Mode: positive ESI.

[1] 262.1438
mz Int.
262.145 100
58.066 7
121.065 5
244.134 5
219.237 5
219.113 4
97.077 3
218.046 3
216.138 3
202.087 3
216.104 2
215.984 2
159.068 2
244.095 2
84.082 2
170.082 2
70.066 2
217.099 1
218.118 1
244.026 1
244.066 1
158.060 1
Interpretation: C15H20NO3+; most likely C15H19NO3 as [M+H]+. No structure assigned. Retention time: 87 s.
Peak formulas, by exact mass: m/z 262.145 precursor | m/z 244.134 C15H18NO2+ (loss of H2O) | m/z 218.118 C13H16NO2+ (loss of C2H4O) | m/z 216.138 C14H18NO+ (loss of CH2O2) | m/z 216.104 C13H14NO2+ (loss of C2H6O) | m/z 202.087 C12H12NO2+ (loss of C3H8O) | m/z 170.082 C8H12NO3+ (loss of C7H8) | m/z 159.068 C10H9NO+• | m/z 158.060 C10H8NO+ (loss of C5H12O2) | m/z 121.065 C8H9O+ (loss of C7H11NO2) | m/z 84.082 C5H10N+ (loss of C10H10O3) | m/z 70.066 C4H8N+ (loss of C11H12O3) | m/z 58.066 C3H8N+
Ranked candidates for C15H19NO3 [M+H]+: CCN(CCO)Cc1cc(=O)oc2ccc(C)cc12: 0.12 | Cc1cc2oc(=O)cc(CN(C)CCO)c2cc1C: 0.06 | Cc1cc(C)c2oc(=O)cc(CN(C)CCO)c2c1: 0.04 | none of these: 0.78

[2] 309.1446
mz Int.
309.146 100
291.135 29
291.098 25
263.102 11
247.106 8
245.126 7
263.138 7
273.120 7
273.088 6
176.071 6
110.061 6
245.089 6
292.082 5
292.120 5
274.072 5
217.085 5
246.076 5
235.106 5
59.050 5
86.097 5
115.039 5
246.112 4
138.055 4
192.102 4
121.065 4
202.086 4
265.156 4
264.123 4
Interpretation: C15H21N2O5+; most likely C15H20N2O5 as [M+H]+. No structure assigned. This scan alone may not settle the call. Retention time: 84 s.
Peak formulas, by exact mass: m/z 309.146 precursor | m/z 292.120 C15H18NO5+ (loss of NH3) | m/z 291.135 C15H19N2O4+ (loss of H2O) | m/z 264.123 C14H18NO4+ (loss of CH3NO) | m/z 246.076 C13H12NO4+ (loss of C2H9NO) | m/z 202.086 C12H12NO2+ (loss of C3H9NO3) | m/z 192.102 C11H14NO2+ (loss of C4H7NO3) | m/z 176.071 C10H10NO2+ (loss of C5H11NO3) | m/z 138.055 C7H8NO2+ (loss of C8H13NO3) | m/z 121.065 C8H9O+ (loss of C7H12N2O4) | m/z 115.039 C5H7O3+ (loss of C10H14N2O2) | m/z 110.061 C6H8NO+ (loss of C9H13NO4) | m/z 86.097 C5H12N+ | m/z 59.050 C3H7O+

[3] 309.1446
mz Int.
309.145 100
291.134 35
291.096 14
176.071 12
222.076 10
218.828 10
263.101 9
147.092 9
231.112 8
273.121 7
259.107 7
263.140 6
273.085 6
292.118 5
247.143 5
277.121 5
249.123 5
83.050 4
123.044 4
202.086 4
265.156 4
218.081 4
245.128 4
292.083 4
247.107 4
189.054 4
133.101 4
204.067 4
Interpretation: C15H21N2O5+; most likely C15H20N2O5 as [M+H]+. No structure assigned. Retention time: 91 s.

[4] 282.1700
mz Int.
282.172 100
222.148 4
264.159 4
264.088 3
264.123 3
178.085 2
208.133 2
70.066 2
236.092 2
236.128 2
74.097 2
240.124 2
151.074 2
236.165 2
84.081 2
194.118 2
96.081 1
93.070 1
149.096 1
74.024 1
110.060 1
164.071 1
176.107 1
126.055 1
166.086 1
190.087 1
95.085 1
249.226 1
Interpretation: Composition C15H24NO4+; not identified further. Retention time: 91 s.
Peak formulas, by exact mass: m/z 282.172 precursor | m/z 264.159 C15H22NO3+ (loss of H2O) | m/z 240.124 C12H18NO4+ (loss of C3H6) | m/z 236.165 C14H22NO2+ (loss of CH2O2) | m/z 236.128 C13H18NO3+ (loss of C2H6O) | m/z 208.133 C12H18NO2+ (loss of C3H6O2) | m/z 194.118 C11H16NO2+ (loss of C4H8O2) | m/z 176.107 C11H14NO+ (loss of C4H10O3) | m/z 166.086 C9H12NO2+ (loss of C6H12O2) | m/z 164.071 C9H10NO2+ (loss of C6H14O2) | m/z 149.096 C10H13O+ (loss of C5H11NO3) | m/z 126.055 C6H8NO2+ (loss of C9H16O2) | m/z 110.060 C6H8NO+ (loss of C9H16O3) | m/z 96.081 C6H10N+ (loss of C9H14O4) | m/z 95.085 C7H11+ (loss of C8H13NO4) | m/z 93.070 C7H9+ (loss of C8H15NO4) | m/z 84.081 C5H10N+ (loss of C10H14O4) | m/z 74.097 C4H12N+ | m/z 74.024 C2H4NO2+ | m/z 70.066 C4H8N+

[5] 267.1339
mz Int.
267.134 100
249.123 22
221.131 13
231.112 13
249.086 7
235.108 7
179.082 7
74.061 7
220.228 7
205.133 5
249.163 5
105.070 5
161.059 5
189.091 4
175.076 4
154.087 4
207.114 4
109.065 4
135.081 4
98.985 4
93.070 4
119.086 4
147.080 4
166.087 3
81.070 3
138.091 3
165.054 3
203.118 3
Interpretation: C13H19N2O4+; most likely C13H18N2O4 as [M+H]+. No structure assigned. Retention time: 88 s.
Peak formulas, by exact mass: m/z 267.134 precursor | m/z 235.108 C12H15N2O3+ (loss of CH4O) | m/z 231.112 C13H15N2O2+ (loss of 2 H2O) | m/z 207.114 C11H15N2O2+ (loss of C2H4O2) | m/z 205.133 C12H17N2O+ (loss of CH2O3) | m/z 203.118 C12H15N2O+ (loss of CH2O2 + H2O) | m/z 189.091 C12H13O2+ (loss of CH6N2O2) | m/z 179.082 C9H11N2O2+ (loss of C4H8O2) | m/z 175.076 C11H11O2+ (loss of C2H8N2O2) | m/z 166.087 C9H12NO2+ (loss of C4H7NO2) | m/z 161.059 C10H9O2+ (loss of C3H10N2O2) | m/z 154.087 C8H12NO2+ (loss of C5H7NO2) | m/z 147.080 C10H11O+ (loss of C3H8N2O3) | m/z 138.091 C8H12NO+ (loss of C5H7NO3) | m/z 135.081 C9H11O+ (loss of C4H8N2O3) | m/z 119.086 C9H11+ (loss of C4H8N2O4) | m/z 109.065 C7H9O+ (loss of C6H10N2O3) | m/z 105.070 C8H9+ (loss of C5H10N2O4) | m/z 93.070 C7H9+ (loss of C6H10N2O4) | m/z 81.070 C6H9+ (loss of C7H10N2O4) | m/z 74.061 C3H8NO+ (loss of C10H11NO3)
Ranked candidates for C13H18N2O4 [M+H]+: COc1cc(OC)nc(C2CCCCC2C(=O)O)n1: 0.14 | jenamidine B, CC(=CC(C)O)C1=CC(=O)N2CCCC(=O)C2(O)N1: 0.06 | H-Thr-Phe-OH, CC(O)C(N)C(=O)NC(Cc1ccccc1)C(=O)O: 0.04 | none of these: 0.76

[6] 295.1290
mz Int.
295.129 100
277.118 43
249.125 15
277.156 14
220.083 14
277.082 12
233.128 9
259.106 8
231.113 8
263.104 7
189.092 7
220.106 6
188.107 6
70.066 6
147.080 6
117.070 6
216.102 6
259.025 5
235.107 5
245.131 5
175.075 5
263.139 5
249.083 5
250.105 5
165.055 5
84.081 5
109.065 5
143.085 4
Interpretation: C14H19N2O5+; most likely C14H18N2O5 as [M+H]+. No structure assigned. Retention time: 83 s.
Peak formulas, by exact mass: m/z 295.129 precursor | m/z 277.118 C14H17N2O4+ (loss of H2O) | m/z 263.104 C13H15N2O4+ (loss of CH4O) | m/z 249.125 C13H17N2O3+ (loss of CH2O2) | m/z 233.128 C13H17N2O2+ (loss of CH2O3) | m/z 231.113 C13H15N2O2+ (loss of CH2O2 + H2O) | m/z 216.102 C13H14NO2+ (loss of CH5NO3) | m/z 189.092 C12H13O2+ (loss of C2H6N2O3) | m/z 188.107 C12H14NO+ (loss of C2H5NO4) | m/z 175.075 C11H11O2+ (loss of C3H8N2O3) | m/z 165.055 C9H9O3+ (loss of C5H10N2O2) | m/z 147.080 C10H11O+ (loss of C4H8N2O4) | m/z 143.085 C11H11+ (loss of C3H8N2O5) | m/z 117.070 C9H9+ (loss of C5H10N2O5) | m/z 109.065 C7H9O+ (loss of C7H10N2O4) | m/z 84.081 C5H10N+ | m/z 70.066 C4H8N+

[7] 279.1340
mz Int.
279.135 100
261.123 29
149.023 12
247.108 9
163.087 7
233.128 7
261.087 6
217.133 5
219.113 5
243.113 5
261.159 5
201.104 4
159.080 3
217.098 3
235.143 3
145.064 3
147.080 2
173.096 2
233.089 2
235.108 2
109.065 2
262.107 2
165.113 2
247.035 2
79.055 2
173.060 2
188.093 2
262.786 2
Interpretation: C14H19N2O4+; most likely C14H18N2O4 as [M+H]+. No structure assigned. Retention time: 91 s.
Peak formulas, by exact mass: m/z 279.135 precursor | m/z 261.123 C14H17N2O3+ (loss of H2O) | m/z 247.108 C13H15N2O3+ (loss of CH4O) | m/z 243.113 C14H15N2O2+ (loss of 2 H2O) | m/z 235.108 C12H15N2O3+ (loss of C2H4O) | m/z 233.128 C13H17N2O2+ (loss of CH2O2) | m/z 219.113 C12H15N2O2+ (loss of C2H4O2) | m/z 217.133 C13H17N2O+ (loss of CH2O3) | m/z 217.098 C12H13N2O2+ (loss of C2H6O2) | m/z 201.104 C12H13N2O+ (loss of C2H6O3) | m/z 173.096 C12H13O+ (loss of C2H6N2O3) | m/z 173.060 C11H9O2+ (loss of C3H10N2O2) | m/z 163.087 C9H11N2O+ (loss of C5H8O3) | m/z 159.080 C11H11O+ (loss of C3H8N2O3) | m/z 149.023 C8H5O3+ (loss of C6H14N2O) | m/z 147.080 C10H11O+ (loss of C4H8N2O3) | m/z 145.064 C10H9O+ (loss of C4H10N2O3) | m/z 109.065 C7H9O+ (loss of C7H10N2O3) | m/z 79.055 C6H7+

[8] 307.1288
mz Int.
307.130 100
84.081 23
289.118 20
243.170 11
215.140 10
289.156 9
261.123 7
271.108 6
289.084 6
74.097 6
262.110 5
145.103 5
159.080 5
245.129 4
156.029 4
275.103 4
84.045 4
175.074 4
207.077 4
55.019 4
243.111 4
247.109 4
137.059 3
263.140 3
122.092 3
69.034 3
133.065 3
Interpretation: Best ion formula, uncertain: C15H19N2O5+. Retention time: 85 s.
Peak formulas, by exact mass: m/z 307.130 precursor | m/z 289.118 C15H17N2O4+ (loss of H2O) | m/z 275.103 C14H15N2O4+ (loss of CH4O) | m/z 271.108 C15H15N2O3+ (loss of 2 H2O) | m/z 263.140 C14H19N2O3+ (loss of CO2) | m/z 247.109 C13H15N2O3+ (loss of C2H4O2) | m/z 245.129 C14H17N2O2+ (loss of CH2O3) | m/z 243.111 C11H17NO5+• | m/z 207.077 C10H11N2O3+ (loss of C5H8O2) | m/z 159.080 C11H11O+ (loss of C4H8N2O4) | m/z 156.029 C6H6NO4+ (loss of C9H13NO) | m/z 137.059 C8H9O2+ (loss of C7H10N2O3) | m/z 133.065 C9H9O+ (loss of C6H10N2O4) | m/z 84.081 C5H10N+ | m/z 84.045 C4H6NO+ | m/z 74.097 C4H12N+ | m/z 69.034 C4H5O+ | m/z 55.019 C3H3O+

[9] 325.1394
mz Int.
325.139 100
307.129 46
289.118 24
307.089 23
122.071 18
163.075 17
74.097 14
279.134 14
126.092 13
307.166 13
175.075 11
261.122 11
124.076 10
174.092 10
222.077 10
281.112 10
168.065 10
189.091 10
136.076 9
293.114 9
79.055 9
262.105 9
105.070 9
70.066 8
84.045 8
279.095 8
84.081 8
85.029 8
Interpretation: Best ion formula, uncertain: C15H21N2O6+. This scan alone may not settle the call. Retention time: 87 s.
Peak formulas, by exact mass: m/z 325.139 precursor | m/z 307.129 C15H19N2O5+ (loss of H2O) | m/z 293.114 C14H17N2O5+ (loss of CH4O) | m/z 222.077 C11H12NO4+ (loss of C4H9NO2) | m/z 189.091 C12H13O2+ (loss of C3H8N2O4) | m/z 175.075 C11H11O2+ (loss of C4H10N2O4) | m/z 174.092 C11H12NO+ (loss of C4H9NO5) | m/z 168.065 C8H10NO3+ (loss of C7H11NO3) | m/z 163.075 C10H11O2+ (loss of C5H10N2O4) | m/z 136.076 C8H10NO+ (loss of C7H11NO5) | m/z 126.092 C7H12NO+ (loss of C8H9NO5) | m/z 124.076 C7H10NO+ | m/z 105.070 C8H9+ | m/z 85.029 C4H5O2+ | m/z 84.081 C5H10N+ | m/z 84.045 C4H6NO+ | m/z 79.055 C6H7+ | m/z 74.097 C4H12N+ | m/z 70.066 C4H8N+

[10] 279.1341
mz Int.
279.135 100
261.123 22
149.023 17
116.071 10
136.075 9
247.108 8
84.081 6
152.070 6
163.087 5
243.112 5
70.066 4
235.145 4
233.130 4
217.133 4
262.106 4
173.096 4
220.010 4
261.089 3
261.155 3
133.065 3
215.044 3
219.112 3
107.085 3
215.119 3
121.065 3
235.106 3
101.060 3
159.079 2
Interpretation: Composition C14H19N2O4+; not identified further. Retention time: 83 s.
Peak formulas, by exact mass: m/z 279.135 precursor | m/z 247.108 C13H15N2O3+ (loss of CH4O) | m/z 235.145 C13H19N2O2+ (loss of CO2) | m/z 233.130 C13H17N2O2+ (loss of CH2O2) | m/z 215.119 C13H15N2O+ (loss of CH2O2 + H2O) | m/z 173.096 C12H13O+ (loss of C2H6N2O3) | m/z 163.087 C9H11N2O+ (loss of C5H8O3) | m/z 152.070 C8H10NO2+ (loss of C6H9NO2) | m/z 149.023 C8H5O3+ (loss of C6H14N2O) | m/z 136.075 C8H10NO+ (loss of C6H9NO3) | m/z 133.065 C9H9O+ (loss of C5H10N2O3) | m/z 121.065 C8H9O+ (loss of C6H10N2O3) | m/z 116.071 C5H10NO2+ (loss of C9H9NO2) | m/z 107.085 C8H11+ (loss of C6H8N2O4) | m/z 101.060 C5H9O2+ (loss of C9H10N2O2) | m/z 84.081 C5H10N+ (loss of C9H9NO4) | m/z 70.066 C4H8N+

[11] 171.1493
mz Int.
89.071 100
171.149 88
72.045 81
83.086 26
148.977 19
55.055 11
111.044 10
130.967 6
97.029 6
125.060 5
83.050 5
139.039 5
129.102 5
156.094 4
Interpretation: C9H19N2O+; most likely C9H18N2O as [M+H]+. No structure assigned. Retention time: 91 s.
Peak formulas, by exact mass: m/z 171.149 precursor | m/z 129.102 C6H13N2O+ (loss of C3H6) | m/z 89.071 C3H9N2O+ (loss of C6H10) | m/z 83.086 C6H11+ (loss of C3H8N2O) | m/z 83.050 C5H7O+ (loss of C4H12N2) | m/z 72.045 C3H6NO+ (loss of C6H13N) | m/z 55.055 C4H7+ (loss of C5H12N2O)
Ranked candidates for C9H18N2O [M+H]+: 3-Cyclohexyl-1,1-dimethylurea, CN(C)C(=O)NC1CCCCC1: 0.14 | none of these: 0.86

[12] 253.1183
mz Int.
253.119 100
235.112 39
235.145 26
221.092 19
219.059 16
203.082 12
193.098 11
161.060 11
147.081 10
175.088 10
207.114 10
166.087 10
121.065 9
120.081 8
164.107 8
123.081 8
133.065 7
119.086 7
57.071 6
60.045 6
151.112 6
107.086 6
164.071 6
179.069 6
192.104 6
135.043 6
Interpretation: C12H17N2O4+; most likely C12H16N2O4 as [M+H]+. No structure assigned. Retention time: 87 s.
Peak formulas, by exact mass: m/z 253.119 precursor | m/z 221.092 C11H13N2O3+ (loss of CH4O) | m/z 207.114 C11H15N2O2+ (loss of CH2O2) | m/z 203.082 C11H11N2O2+ (loss of CH6O2) | m/z 193.098 C10H13N2O2+ (loss of C2H4O2) | m/z 175.088 C10H11N2O+ (loss of C2H6O3) | m/z 166.087 C9H12NO2+ (loss of C3H5NO2) | m/z 164.107 C10H14NO+ (loss of C2H3NO3) | m/z 164.071 C9H10NO2+ (loss of C3H7NO2) | m/z 161.060 C10H9O2+ (loss of C2H8N2O2) | m/z 151.112 C10H15O+ (loss of C2H2N2O3) | m/z 147.081 C10H11O+ (loss of C2H6N2O3) | m/z 133.065 C9H9O+ (loss of C3H8N2O3) | m/z 123.081 C8H11O+ (loss of C4H6N2O3) | m/z 121.065 C8H9O+ (loss of C4H8N2O3) | m/z 120.081 C8H10N+ (loss of C4H7NO4) | m/z 119.086 C9H11+ (loss of C3H6N2O4) | m/z 107.086 C8H11+ (loss of C4H6N2O4) | m/z 60.045 C2H6NO+ (loss of C10H11NO3) | m/z 57.071 C4H9+ (loss of C8H8N2O4)
Ranked candidates for C12H16N2O4 [M+H]+: CN1C(=O)NC(=O)C(C)(C2=CC(O)CCC2)C1=O: 0.20 | 3-ethyl-2,5-pyrazinedipropanoic acid, CCc1nc(CCC(=O)O)cnc1CCC(=O)O: 0.08 | COC(=O)CCCc1cnc(CCC(=O)O)cn1 (in silico): 0.04 | none of these: 0.68

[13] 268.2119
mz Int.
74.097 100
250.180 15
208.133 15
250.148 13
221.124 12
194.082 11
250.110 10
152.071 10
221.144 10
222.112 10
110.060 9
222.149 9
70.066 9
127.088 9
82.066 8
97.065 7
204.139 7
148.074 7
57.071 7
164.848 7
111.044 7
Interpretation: By mass alone: 82.066 C5H8N+, 74.097 C4H12N+, 70.066 C4H8N+. No confident formula. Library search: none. Retention time: 85 s.

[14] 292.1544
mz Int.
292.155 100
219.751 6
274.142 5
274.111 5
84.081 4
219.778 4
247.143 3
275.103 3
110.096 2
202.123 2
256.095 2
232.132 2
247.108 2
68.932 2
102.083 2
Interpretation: Best ion formula, uncertain: C16H22NO4+. Retention time: 83 s.

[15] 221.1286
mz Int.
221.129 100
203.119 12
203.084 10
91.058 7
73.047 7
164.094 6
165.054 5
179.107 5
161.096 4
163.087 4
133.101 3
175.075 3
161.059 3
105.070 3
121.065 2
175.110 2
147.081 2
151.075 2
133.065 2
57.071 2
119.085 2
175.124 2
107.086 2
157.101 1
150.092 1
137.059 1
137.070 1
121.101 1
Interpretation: Best ion formula, uncertain: C12H17N2O2+. Retention time: 84 s.
Peak formulas, by exact mass: m/z 221.129 precursor | m/z 203.119 C12H15N2O+ (loss of H2O) | m/z 179.107 C11H15O2+ (loss of CH2N2) | m/z 175.124 C11H15N2+ (loss of CH2O2) | m/z 164.094 C9H12N2O+• | m/z 163.087 C9H11N2O+ (loss of C3H6O) | m/z 161.096 C11H13O+ (loss of CH4N2O) | m/z 161.059 C10H9O2+ (loss of C2H8N2) | m/z 150.092 C9H12NO+ (loss of C3H5NO) | m/z 147.081 C10H11O+ (loss of C2H6N2O) | m/z 137.070 C7H9N2O+ (loss of C5H8O) | m/z 137.059 C8H9O2+ (loss of C4H8N2) | m/z 133.101 C10H13+ (loss of C2H4N2O2) | m/z 133.065 C9H9O+ (loss of C3H8N2O) | m/z 121.101 C9H13+ (loss of C3H4N2O2) | m/z 121.065 C8H9O+ (loss of C4H8N2O) | m/z 119.085 C9H11+ (loss of C3H6N2O2) | m/z 107.086 C8H11+ (loss of C4H6N2O2) | m/z 105.070 C8H9+ (loss of C4H8N2O2) | m/z 57.071 C4H9+ (loss of C8H8N2O2)

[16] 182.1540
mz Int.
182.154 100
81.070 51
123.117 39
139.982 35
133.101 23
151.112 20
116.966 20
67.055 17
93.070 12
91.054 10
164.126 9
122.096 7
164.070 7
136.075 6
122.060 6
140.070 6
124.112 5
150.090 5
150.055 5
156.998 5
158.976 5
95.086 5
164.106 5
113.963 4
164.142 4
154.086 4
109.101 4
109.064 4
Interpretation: C11H20NO+; most likely C11H19NO as [M+H]+. No structure assigned. Retention time: 87 s.
Peak formulas, by exact mass: m/z 182.154 precursor | m/z 151.112 C10H15O+ (loss of CH5N) | m/z 133.101 C10H13+ (loss of CH7NO) | m/z 124.112 C8H14N+ (loss of C3H6O) | m/z 123.117 C9H15+ (loss of C2H5NO) | m/z 122.096 C8H12N+ (loss of C3H8O) | m/z 109.101 C8H13+ (loss of C3H7NO) | m/z 109.064 C7H9O+ (loss of C4H11N) | m/z 95.086 C7H11+ (loss of C4H9NO) | m/z 93.070 C7H9+ (loss of C4H11NO) | m/z 91.054 C7H7+ (loss of C4H13NO) | m/z 81.070 C6H9+ (loss of C5H11NO) | m/z 67.055 C5H7+ (loss of C6H13NO)

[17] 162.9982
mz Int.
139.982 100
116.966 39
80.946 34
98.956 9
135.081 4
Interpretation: Reads as inorganic or metal-containing ion. Retention time: 86 s.

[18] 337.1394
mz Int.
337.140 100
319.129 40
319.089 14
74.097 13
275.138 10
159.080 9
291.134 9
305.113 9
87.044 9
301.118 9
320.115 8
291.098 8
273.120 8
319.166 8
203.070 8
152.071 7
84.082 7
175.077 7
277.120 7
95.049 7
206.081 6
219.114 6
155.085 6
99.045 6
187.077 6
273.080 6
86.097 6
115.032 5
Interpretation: C16H21N2O6+; most likely C16H20N2O6 as [M+H]+. No structure assigned. Retention time: 90 s.
Peak formulas, by exact mass: m/z 337.140 precursor | m/z 320.115 C16H18NO6+ (loss of NH3) | m/z 319.129 C16H19N2O5+ (loss of H2O) | m/z 291.098 C14H15N2O5+ (loss of C2H6O) | m/z 277.120 C14H17N2O4+ (loss of C2H4O2) | m/z 219.114 C12H15N2O2+ (loss of C4H6O4) | m/z 206.081 C11H12NO3+ (loss of C5H9NO3) | m/z 203.070 C12H11O3+ (loss of C4H10N2O3) | m/z 175.077 C11H11O2+ (loss of C5H10N2O4) | m/z 159.080 C11H11O+ (loss of C5H10N2O5) | m/z 152.071 C8H10NO2+ (loss of C8H11NO4) | m/z 99.045 C5H7O2+ | m/z 95.049 C6H7O+ | m/z 87.044 C4H7O2+ | m/z 86.097 C5H12N+ | m/z 84.082 C5H10N+ | m/z 74.097 C4H12N+

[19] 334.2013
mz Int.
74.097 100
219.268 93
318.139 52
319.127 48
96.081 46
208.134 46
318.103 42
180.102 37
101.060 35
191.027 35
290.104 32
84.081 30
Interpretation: C19H28NO4+; most likely C19H27NO4 as [M+H]+. No structure assigned. Some main peaks are unassigned, so the spectrum may be mixed. Retention time: 88 s.

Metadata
Source given for the study: environmental samples
Acquired on: Q Exactive HF
Preparation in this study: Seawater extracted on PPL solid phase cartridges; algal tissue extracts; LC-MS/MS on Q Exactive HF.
Sample metadata: material: seawater dissolved organic matter; setting: kelp forest site 1; extract: PPL solid phase extraction; water position: Benthos
Study: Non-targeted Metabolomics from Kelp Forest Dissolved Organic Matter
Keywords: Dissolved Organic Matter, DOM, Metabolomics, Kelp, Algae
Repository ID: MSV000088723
